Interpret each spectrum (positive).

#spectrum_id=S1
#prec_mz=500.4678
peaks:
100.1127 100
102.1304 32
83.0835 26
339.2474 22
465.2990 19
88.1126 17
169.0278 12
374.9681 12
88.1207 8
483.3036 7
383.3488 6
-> Fragments with one fitting formula: 100.1127 C6H14N+, 88.1126 C5H14N+. No confident formula. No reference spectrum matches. Elutes at 3.6 min.

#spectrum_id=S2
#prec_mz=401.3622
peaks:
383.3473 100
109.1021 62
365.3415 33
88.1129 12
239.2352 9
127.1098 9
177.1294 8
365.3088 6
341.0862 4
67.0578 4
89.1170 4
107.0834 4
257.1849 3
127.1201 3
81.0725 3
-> Precursor loses 2 H2O to 365.3415. Fragments with one fitting formula: 109.1021 C8H13+, 88.1129 C5H14N+. No confident formula. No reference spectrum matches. Elutes at 3.6 min.

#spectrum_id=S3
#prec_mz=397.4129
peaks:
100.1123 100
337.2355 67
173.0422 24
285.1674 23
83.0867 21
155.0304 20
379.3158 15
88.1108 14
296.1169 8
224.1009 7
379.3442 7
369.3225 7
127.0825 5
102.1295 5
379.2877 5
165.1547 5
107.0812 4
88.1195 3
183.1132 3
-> Best ion formula, uncertain: C25H53N2O+. A better scan would help confirm this. Elutes at 3.6 min.

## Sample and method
Organism: Homo sapiens
Study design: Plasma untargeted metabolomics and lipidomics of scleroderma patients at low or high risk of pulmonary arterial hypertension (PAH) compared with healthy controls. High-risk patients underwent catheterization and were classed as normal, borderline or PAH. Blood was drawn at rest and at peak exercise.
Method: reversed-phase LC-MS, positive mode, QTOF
Material: plasma
Clinical group: scleroderma with PAH
Treatment: rest
Title: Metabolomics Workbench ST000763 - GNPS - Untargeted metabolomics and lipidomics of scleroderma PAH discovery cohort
